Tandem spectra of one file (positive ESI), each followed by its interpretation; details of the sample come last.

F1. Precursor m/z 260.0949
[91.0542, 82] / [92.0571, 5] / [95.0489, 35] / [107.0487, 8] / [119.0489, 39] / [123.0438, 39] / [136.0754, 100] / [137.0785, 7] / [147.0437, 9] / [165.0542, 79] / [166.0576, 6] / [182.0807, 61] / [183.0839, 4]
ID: Tentative formulas, best first: C11H18NO4S+ (score 0.53, explains 86%). If right, neutral C11H17NO4S, [M+H]+. If C11H18NO4S+: fragment formulas: 182.0807 C9H12NO3+, 165.0542 C9H9O3+, 147.0437 C9H7O2+, 136.0754 C8H10NO+, 123.0438 C7H7O2+, 119.0489 C8H7O+, 107.0487 C7H7O+, 95.0489 C6H7O+, 91.0542 C7H7+. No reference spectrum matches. Retention 0.7 min.

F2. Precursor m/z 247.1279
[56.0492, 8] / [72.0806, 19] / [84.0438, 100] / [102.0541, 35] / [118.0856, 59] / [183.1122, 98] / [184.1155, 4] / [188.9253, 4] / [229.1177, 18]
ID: Tentatively H-glu-val-oh, CC(C)C(NC(=O)C(N)CCC(=O)O)C(=O)O or a related isomer (C10H18N2O5, [M+H]+). Likely class: Carboxylic acids and derivatives. Confidence 0.65. Retention 0.8 min.
Structure candidates for C10H18N2O5 [M+H]+, most likely first: H-glu-val-oh, CC(C)C(NC(=O)C(N)CCC(=O)O)C(=O)O, p=0.65 | gamma-glutamylvaline, CC(C)C(NC(=O)CCC(N)C(=O)O)C(=O)O, p=0.04 | something else, p=0.31
Annotated peaks: 229.1177 C10H17N2O4+ (H2O lost) | 183.1122 C9H15N2O2+ (CH2O2 + H2O lost) | 118.0856 C5H12NO2+ | 102.0541 C4H8NO2+ | 84.0438 C4H6NO+ | 72.0806 C4H10N+ | 56.0492 C3H6N+

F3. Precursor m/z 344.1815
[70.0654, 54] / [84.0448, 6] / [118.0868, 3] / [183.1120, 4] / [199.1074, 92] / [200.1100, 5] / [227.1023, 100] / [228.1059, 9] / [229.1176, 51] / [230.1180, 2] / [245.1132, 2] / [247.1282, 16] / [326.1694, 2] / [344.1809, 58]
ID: Tentatively Pro-Glu-Val, CC(C)C(NC(=O)C(CCC(=O)O)NC(=O)C1CCCN1)C(=O)O or a related isomer (C15H25N3O6, [M+H]+). Likely class: Carboxylic acids and derivatives. Confidence 0.62. Retention 1.7 min.
Structure candidates for C15H25N3O6 [M+H]+, most likely first: Pro-Glu-Val, CC(C)C(NC(=O)C(CCC(=O)O)NC(=O)C1CCCN1)C(=O)O, p=0.62 | something else, p=0.38
Annotated peaks: 344.1809 C15H26N3O6+ (precursor) | 247.1282 C10H19N2O5+ (C5H7NO lost) | 229.1176 C10H17N2O4+ | 227.1023 C10H15N2O4+ | 199.1074 C9H15N2O3+ | 84.0448 C4H6NO+ | 70.0654 C4H8N+

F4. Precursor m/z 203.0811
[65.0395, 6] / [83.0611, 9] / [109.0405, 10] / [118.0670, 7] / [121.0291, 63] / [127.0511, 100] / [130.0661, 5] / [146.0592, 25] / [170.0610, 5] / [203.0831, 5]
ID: Ion C11H11N2O2+, likely [M+H]+ of C11H10N2O2; structure open. Retention 2.3 min.

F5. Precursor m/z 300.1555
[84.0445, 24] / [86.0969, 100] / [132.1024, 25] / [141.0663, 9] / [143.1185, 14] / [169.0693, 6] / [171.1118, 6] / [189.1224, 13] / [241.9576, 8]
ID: Ion C13H22N3O5+, likely [M+H]+ of C13H21N3O5; structure open. Likely class: Carboxylic acids and derivatives. Confidence 0.87. Retention 3.5 min.
Structure candidates for C13H21N3O5 [M+H]+, most likely first: CC(C)CC(NC(=O)CNC(=O)C1CCC(=O)N1)C(=O)O (in silico), p=0.15 | something else, p=0.85
Annotated peaks: 189.1224 C8H17N2O3+ | 171.1118 C8H15N2O2+ | 143.1185 C7H15N2O+ | 141.0663 C6H9N2O2+ | 132.1024 C6H14NO2+ | 86.0969 C5H12N+ | 84.0445 C4H6NO+

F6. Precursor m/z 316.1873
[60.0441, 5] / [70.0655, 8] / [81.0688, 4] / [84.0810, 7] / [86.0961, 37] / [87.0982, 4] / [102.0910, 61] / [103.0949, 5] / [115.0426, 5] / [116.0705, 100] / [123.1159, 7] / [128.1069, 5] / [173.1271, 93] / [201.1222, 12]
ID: Ion C14H26N3O5+, likely [M+H]+ of C14H25N3O5; structure open. Likely class: Carboxylic acids and derivatives. Confidence 0.97. Retention 3.5 min.
Structure candidates for C14H25N3O5 [M+H]+, most likely first: Ser-Ile-Pro, CCC(C)C(NC(=O)C(N)CO)C(=O)N1CCCC1C(=O)O, p=0.22 | Ser-Leu-Pro, CC(C)CC(NC(=O)C(N)CO)C(=O)N1CCCC1C(=O)O, p=0.17 | something else, p=0.61
Annotated peaks: 201.1222 C9H17N2O3+ | 128.1069 C7H14NO+ | 123.1159 C9H15+ | 116.0705 C5H10NO2+ | 102.0910 C5H12NO+ | 86.0961 C5H12N+ | 84.0810 C5H10N+ | 70.0655 C4H8N+ | 60.0441 C2H6NO+

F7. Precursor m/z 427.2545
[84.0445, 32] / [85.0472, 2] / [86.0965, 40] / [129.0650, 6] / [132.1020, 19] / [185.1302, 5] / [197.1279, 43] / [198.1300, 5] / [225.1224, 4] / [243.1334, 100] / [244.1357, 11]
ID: Ion formula probably C20H35N4O6+. Confidence 0.79. Retention 3.6 min.
Annotated peaks: 243.1334 C11H19N2O4+ | 197.1279 C10H17N2O2+ | 132.1020 C6H14NO2+ | 129.0650 C5H9N2O2+ | 86.0965 C5H12N+ | 84.0445 C4H6NO+

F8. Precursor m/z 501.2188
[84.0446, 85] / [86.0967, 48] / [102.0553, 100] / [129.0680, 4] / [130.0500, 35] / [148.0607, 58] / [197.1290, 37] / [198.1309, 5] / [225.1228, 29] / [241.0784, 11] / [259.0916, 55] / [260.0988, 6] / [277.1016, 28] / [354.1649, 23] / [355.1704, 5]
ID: Ion C21H33N4O10+, likely [M+H]+ of C21H32N4O10; structure open. Confidence 0.87. Retention 3.6 min.
Structure candidates for C21H32N4O10 [M+H]+, most likely first: CC(C)CC(NC(=O)C1CCC(=O)N1)C(=O)NC(CCC(=O)O)C(=O)NC(CCC(=O)O)C(=O)O (in silico), p=0.13 | CCC(C)C(NC(=O)C1CCC(=O)N1)C(=O)NC(CCC(=O)O)C(=O)NC(CCC(=O)O)C(=O)O (in silico), p=0.05 | something else, p=0.82
Annotated peaks: 354.1649 C16H24N3O6+ | 277.1016 C10H17N2O7+ | 260.0988 C7H18NO9+ | 259.0916 C10H15N2O6+ | 241.0784 C5H13N4O7+ | 225.1228 C11H17N2O3+ | 197.1290 C10H17N2O2+ | 148.0607 C5H10NO4+ | 130.0500 C5H8NO3+ | 102.0553 C4H8NO2+ | 86.0967 C5H12N+ | 84.0446 C4H6NO+

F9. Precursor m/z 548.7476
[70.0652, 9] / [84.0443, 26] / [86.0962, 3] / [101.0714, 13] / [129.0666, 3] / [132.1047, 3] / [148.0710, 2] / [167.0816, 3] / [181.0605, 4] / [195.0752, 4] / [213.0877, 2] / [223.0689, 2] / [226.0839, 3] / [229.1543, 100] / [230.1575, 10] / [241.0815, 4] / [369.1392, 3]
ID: By mass alone: 101.0714 C4H9N2O+, 84.0443 C4H6NO+, 70.0652 C4H8N+. No formula scored well. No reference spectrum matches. Retention 3.7 min.

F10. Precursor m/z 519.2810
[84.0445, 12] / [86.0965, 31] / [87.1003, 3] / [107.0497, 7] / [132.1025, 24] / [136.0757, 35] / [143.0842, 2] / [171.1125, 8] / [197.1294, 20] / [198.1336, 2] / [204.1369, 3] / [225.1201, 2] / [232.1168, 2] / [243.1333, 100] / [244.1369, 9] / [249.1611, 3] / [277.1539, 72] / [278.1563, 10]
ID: By mass alone: 132.1025 C6H14NO2+, 107.0497 C7H7O+, 86.0965 C5H12N+, 84.0445 C4H6NO+. No formula scored well. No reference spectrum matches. Retention 3.8 min.

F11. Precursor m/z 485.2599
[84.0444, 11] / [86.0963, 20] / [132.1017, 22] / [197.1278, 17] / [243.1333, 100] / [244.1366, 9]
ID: Ion formula probably C22H37N4O8+. Likely class: Carboxylic acids and derivatives. Confidence 0.90. Retention 3.8 min.
Annotated peaks: 243.1333 C11H19N2O4+ | 197.1278 C10H17N2O2+ | 132.1017 C6H14NO2+ | 86.0963 C5H12N+ | 84.0444 C4H6NO+

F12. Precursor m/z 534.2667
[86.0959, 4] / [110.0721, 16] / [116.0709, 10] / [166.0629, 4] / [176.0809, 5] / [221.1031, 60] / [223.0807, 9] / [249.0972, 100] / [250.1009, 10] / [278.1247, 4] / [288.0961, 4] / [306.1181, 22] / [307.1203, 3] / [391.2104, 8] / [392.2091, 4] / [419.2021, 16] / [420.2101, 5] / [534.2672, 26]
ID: Ion C24H36N7O7+, likely [M+H]+ of C24H35N7O7; structure open. Likely class: Polypeptides. Confidence 0.80. Retention 4.0 min.
Structure candidates for C24H35N7O7 [M+H]+, most likely first: CC(C)CC(NC(=O)CNC(=O)C(Cc1cnc[nH]1)NC(=O)C1CCC(=O)N1)C(=O)N1CCCC1C(=O)O (in silico), p=0.08 | CCC(C)C(NC(=O)CNC(=O)C(Cc1cnc[nH]1)NC(=O)C1CCC(=O)N1)C(=O)N1CCCC1C(=O)O (in silico), p=0.05 | something else, p=0.87
Annotated peaks: 534.2672 C24H36N7O7+ (precursor) | 419.2021 C19H27N6O5+ | 392.2091 C22H26N5O2+ | 306.1181 C13H16N5O4+ | 223.0807 C8H15O7+ | 176.0809 C9H10N3O+ | 116.0709 C5H10NO2+ | 110.0721 C5H8N3+ | 86.0959 C5H12N+

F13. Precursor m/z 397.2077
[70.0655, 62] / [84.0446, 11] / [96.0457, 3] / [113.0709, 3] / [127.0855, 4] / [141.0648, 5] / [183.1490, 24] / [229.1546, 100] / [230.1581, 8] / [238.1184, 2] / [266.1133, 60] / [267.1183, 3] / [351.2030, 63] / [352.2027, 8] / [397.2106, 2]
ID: Ion C18H29N4O6+, likely [M+H]+ of C18H28N4O6; structure open. Likely class: Polypeptides. Confidence 0.88. Retention 4.0 min.
Structure candidates for C18H28N4O6 [M+H]+, most likely first: CCC(C)C(NC(=O)C1CCCN1C(=O)CNC(=O)C1CCC(=O)N1)C(=O)O (in silico), p=0.11 | CC(C)CC(NC(=O)C1CCCN1C(=O)CNC(=O)C1CCC(=O)N1)C(=O)O (in silico), p=0.03 | something else, p=0.86
Annotated peaks: 397.2106 C18H29N4O6+ (precursor) | 351.2030 C17H27N4O4+ (CH2O2 lost) | 266.1133 C12H16N3O4+ | 229.1546 C11H21N2O3+ | 183.1490 C10H19N2O+ | 141.0648 C6H9N2O2+ | 84.0446 C4H6NO+ | 70.0655 C4H8N+

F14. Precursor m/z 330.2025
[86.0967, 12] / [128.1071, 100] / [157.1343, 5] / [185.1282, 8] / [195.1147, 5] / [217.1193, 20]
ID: Ion C15H28N3O5+, likely [M+H]+ of C15H27N3O5; structure open. Confidence 0.88. Retention 4.1 min.
Annotated peaks: 217.1193 C9H17N2O4+ | 185.1282 C9H17N2O2+ | 157.1343 C8H17N2O+ | 128.1071 C7H14NO+ | 86.0967 C5H12N+

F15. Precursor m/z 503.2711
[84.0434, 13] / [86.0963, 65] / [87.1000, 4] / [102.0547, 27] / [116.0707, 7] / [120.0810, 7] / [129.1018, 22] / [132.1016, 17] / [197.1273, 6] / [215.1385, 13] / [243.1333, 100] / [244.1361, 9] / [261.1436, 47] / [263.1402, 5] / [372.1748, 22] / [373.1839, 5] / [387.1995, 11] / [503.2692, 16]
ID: Tentatively CC(C)CC(N)C(=O)NC(CCC(=O)O)C(=O)NC(CCC(=O)O)C(=O)NC(CC(C)C)C(=O)O or a related isomer (C22H38N4O9, [M+H]+). Likely class: Polypeptides. Confidence 0.52. Retention 4.3 min.
Structure candidates for C22H38N4O9 [M+H]+, most likely first: CC(C)CC(N)C(=O)NC(CCC(=O)O)C(=O)NC(CCC(=O)O)C(=O)NC(CC(C)C)C(=O)O, p=0.34 | something else, p=0.66
Annotated peaks: 503.2692 C22H39N4O9+ (precursor) | 372.1748 C16H26N3O7+ | 263.1402 C14H19N2O3+ | 261.1436 C11H21N2O5+ | 243.1333 C11H19N2O4+ | 215.1385 C10H19N2O3+ | 197.1273 C10H17N2O2+ | 132.1016 C6H14NO2+ | 129.1018 C6H13N2O+ | 120.0810 C8H10N+ | 116.0707 C5H10NO2+ | 102.0547 C4H8NO2+ | 86.0963 C5H12N+

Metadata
Organism or sample type: Streptomyces sp. BRA-346
Instrument: ESI-qQTOF Impact II
Preparation in this study: Cultures 7 days at 28 C, ethyl acetate extraction; 2 ul injected on BEH C18 column, water/acetonitrile gradient with formic acid; Bruker Impact II QqTOF, positive mode, data-dependent MS/MS.
Method: positive mode UPLC-MS/MS
Extract: ethyl acetate crude extract
Medium: TSB
Project: Streptomyces sp. BRA-346 CultureMediaVariation
Keywords: Marine Bacteria, Epoxyketone peptides, Proteasome inhibitors, Lipopeptides, Metabolomics, NP3_MS_Workflow
